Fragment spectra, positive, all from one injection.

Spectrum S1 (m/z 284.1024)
140.0497:73[C10H6N+] 167.0598:100[C11H7N2+] 170.0790:5 185.0745:2 195.0467:8 195.0594:11 213.0621:10 224.9075:3 238.0948:40 248.2014:8
Call: Likely formula C15H13N3O3 ([M+H]+, ion C15H14N3O3+). A better scan would help confirm this. Eluted at 20.8 min.
Chance of each structure for C15H13N3O3 [M+H]+: 2-(9H-pyrido[3,4-b]indole-3-carbonylamino)propanoic acid, CC(NC(=O)c1cc2c(cn1)[nH]c1ccccc12)C(=O)O 43%; not listed 57%

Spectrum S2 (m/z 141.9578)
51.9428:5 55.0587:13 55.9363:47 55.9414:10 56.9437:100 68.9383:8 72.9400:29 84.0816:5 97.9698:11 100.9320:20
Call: Likely inorganic or metal-containing ion. Eluted at 21.0 min.

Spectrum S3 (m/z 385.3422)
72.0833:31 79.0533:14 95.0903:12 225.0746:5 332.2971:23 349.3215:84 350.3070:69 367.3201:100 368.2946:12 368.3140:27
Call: Losses from the precursor: H2O + NH3 to 350.3070, 2 H2O to 349.3215. No formula scored well. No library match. Eluted at 21.3 min.

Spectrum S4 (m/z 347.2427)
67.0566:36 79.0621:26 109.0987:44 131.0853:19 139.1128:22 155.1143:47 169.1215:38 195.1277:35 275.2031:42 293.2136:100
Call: Likely formula C18H34O6 ([M+H]+, ion C18H35O6+). Eluted at 20.8 min.

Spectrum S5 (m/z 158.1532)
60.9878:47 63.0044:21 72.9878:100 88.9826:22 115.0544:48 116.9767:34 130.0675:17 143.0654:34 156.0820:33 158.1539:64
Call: Best ion formula, uncertain: C9H20NO+. This spectrum alone may not be enough to confirm it. Much of the strong signal is not assigned to this ion. Eluted at 21.1 min.

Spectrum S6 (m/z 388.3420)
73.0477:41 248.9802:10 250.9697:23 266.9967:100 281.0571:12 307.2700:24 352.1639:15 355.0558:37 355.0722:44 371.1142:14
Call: Likely siloxane background ion. A better scan would help confirm this. Eluted at 21.2 min.

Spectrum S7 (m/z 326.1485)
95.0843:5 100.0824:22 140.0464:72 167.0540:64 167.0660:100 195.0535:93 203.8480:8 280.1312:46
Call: The ion is C18H20N3O3+. A better scan would help confirm this. Eluted at 21.1 min.

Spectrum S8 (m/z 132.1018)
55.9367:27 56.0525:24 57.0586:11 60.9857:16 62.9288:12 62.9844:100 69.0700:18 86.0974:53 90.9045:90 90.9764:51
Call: Likely formula C6H13NO2 ([M+H]+, ion C6H14NO2+). Much of the strong signal is not assigned to this ion. Eluted at 20.8 min.

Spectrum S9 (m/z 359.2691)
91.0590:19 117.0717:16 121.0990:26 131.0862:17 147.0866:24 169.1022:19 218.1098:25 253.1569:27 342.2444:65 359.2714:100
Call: Best ion formula, uncertain: C22H35N2O2+. Eluted at 21.1 min.

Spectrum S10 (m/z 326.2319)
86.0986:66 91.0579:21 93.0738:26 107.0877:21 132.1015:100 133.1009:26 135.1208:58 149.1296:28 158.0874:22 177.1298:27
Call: The ion is C18H32NO4+. A better scan would help confirm this. Much of the strong signal is not assigned to this ion. Eluted at 21.0 min.

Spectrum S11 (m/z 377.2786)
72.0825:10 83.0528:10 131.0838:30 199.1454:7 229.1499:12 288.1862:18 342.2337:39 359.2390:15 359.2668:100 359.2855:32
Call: Best ion formula, uncertain: C22H37N2O3+. A better scan would help confirm this. Eluted at 21.1 min.

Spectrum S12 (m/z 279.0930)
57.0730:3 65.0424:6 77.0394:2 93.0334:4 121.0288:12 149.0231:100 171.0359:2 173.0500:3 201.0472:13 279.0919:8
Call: The ion is C18H16OP+. A better scan would help confirm this. Much of the strong signal is not assigned to this ion. Eluted at 20.8 min.

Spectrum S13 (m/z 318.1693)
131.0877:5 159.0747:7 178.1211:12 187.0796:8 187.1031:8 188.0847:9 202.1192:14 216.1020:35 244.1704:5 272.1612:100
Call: The ion is C18H24NO4+. Eluted at 21.1 min.

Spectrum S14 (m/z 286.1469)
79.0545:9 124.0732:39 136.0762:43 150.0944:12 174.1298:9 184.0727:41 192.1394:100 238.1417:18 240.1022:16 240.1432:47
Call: Losses from the precursor: CH2O2 to 240.1432. Candidate ion formulas, none certain: C14H24NO3S+ (score 0.64, explains 54%). Top candidate: [M+H]+ of C14H23NO3S. Assuming C14H24NO3S+: assigned ions: 240.1432 C13H22NOS+, 192.1394 C12H18NO+, 150.0944 C6H16NOS+, 136.0762 C8H10NO+, 79.0545 C6H7+. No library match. Eluted at 21.0 min.

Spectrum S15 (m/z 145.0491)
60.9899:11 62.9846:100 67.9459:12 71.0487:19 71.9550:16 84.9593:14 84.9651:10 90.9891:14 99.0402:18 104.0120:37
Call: The ion is C6H9O4+. Much of the strong signal is not assigned to this ion. Eluted at 20.8 min.

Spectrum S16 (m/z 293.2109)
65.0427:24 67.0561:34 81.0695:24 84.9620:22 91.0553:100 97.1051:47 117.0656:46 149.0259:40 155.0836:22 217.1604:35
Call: Best ion formula, uncertain: C18H29O3+. Eluted at 20.9 min.

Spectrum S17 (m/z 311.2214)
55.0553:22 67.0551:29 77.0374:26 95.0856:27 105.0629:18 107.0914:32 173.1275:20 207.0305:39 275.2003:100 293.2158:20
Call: Likely formula C18H30O4 ([M+H]+, ion C18H31O4+). Eluted at 20.8 min.

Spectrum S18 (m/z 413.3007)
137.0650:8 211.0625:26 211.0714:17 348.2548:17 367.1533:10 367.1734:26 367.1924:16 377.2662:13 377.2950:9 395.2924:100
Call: Losses from the precursor: H2O to 395.2924. Candidate ion formulas, none certain: C22H41N2O5+ (score 0.74, explains 44%). Top candidate: [M+H]+ of C22H40N2O5. Assuming C22H41N2O5+: peaks explained: 395.2924 C22H39N2O4+, 348.2548 C21H34NO3+, 211.0714 C9H11N2O4+. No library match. Eluted at 20.9 min.

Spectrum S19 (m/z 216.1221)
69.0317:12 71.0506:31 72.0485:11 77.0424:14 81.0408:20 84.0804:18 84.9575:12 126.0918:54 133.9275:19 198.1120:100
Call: Losses from the precursor: H2O to 198.1120, C5H8O4 to 84.0804. By mass alone: 84.0804 C5H10N+. Possible markers: 84.0804 (lysine or pipecolate immonium). No formula scored well. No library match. Eluted at 21.0 min.

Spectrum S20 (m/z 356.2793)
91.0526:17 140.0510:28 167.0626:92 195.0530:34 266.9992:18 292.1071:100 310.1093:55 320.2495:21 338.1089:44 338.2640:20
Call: Best ion formula, uncertain: C20H38NO4+. Much of the strong signal is not assigned to this ion. Eluted at 21.3 min.

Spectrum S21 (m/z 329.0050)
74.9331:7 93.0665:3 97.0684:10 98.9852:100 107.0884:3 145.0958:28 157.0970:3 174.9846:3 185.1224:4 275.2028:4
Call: Candidate ion formulas, none certain: C12H10O9P+ (score 0.17, explains 30%). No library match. Eluted at 20.9 min.

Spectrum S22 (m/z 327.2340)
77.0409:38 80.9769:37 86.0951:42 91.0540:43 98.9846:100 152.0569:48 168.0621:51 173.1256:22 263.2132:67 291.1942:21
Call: By mass alone: 91.0540 C7H7+. Possible markers: 91.0540 (benzyl or tropylium). No formula scored well. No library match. Eluted at 20.9 min.

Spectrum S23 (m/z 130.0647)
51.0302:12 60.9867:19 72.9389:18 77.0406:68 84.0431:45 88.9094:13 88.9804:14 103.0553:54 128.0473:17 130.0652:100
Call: Best ion formula, uncertain: C9H8N+. This spectrum alone may not be enough to confirm it. Much of the strong signal is not assigned to this ion. Eluted at 20.8 min.

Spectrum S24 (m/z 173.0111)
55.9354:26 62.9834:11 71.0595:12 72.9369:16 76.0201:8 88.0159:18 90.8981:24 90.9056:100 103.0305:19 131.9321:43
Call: Likely inorganic or metal-containing ion. Eluted at 21.3 min.

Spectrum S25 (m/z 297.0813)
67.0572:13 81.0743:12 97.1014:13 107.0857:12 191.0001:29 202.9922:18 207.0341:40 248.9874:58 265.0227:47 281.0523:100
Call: Likely siloxane background ion. Eluted at 20.8 min.

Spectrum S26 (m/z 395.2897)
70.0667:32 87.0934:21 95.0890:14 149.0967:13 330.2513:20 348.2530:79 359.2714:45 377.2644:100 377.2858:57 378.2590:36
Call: Best ion formula, uncertain: C22H39N2O4+. This spectrum alone may not be enough to confirm it. Eluted at 20.9 min.

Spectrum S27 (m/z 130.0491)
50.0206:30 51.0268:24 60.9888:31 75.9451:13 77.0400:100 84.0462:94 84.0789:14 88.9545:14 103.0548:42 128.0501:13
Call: The ion is C5H8NO3+. Eluted at 20.9 min.

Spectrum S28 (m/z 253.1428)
81.0327:15[C5H5O+] 91.0538:26[C7H7+] 98.9884:7 123.0461:25 141.0532:22 161.1247:9 180.0730:15 193.1216:100[C12H17O2+] 197.1219:16 207.1082:48
Call: Best ion formula, uncertain: C14H21O4+. Eluted at 21.1 min.
Chance of each structure for C14H20O4 [M+H]+: dimethyl adamantane-1,3-dicarboxylate, COC(=O)C12CC3CC(C1)CC(C(=O)OC)(C3)C2 22%; not listed 78%

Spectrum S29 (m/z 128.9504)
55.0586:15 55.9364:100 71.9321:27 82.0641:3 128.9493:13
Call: Likely inorganic or metal-containing ion. Eluted at 21.0 min.

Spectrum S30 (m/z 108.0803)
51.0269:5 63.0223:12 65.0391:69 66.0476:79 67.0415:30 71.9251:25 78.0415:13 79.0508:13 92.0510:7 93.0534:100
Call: Losses from the precursor: C2H7N to 63.0223. By mass alone: 65.0391 C5H5+, 63.0223 C5H3+. No formula scored well. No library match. Eluted at 20.8 min.

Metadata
Source given for the study: vinegar
MS platform: Agilent 5977B,  TripleTOF5600
Material: commercial vinegar
Study: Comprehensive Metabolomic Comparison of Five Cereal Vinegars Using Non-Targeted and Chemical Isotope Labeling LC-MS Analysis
Tags: GC-MS, LC-MS
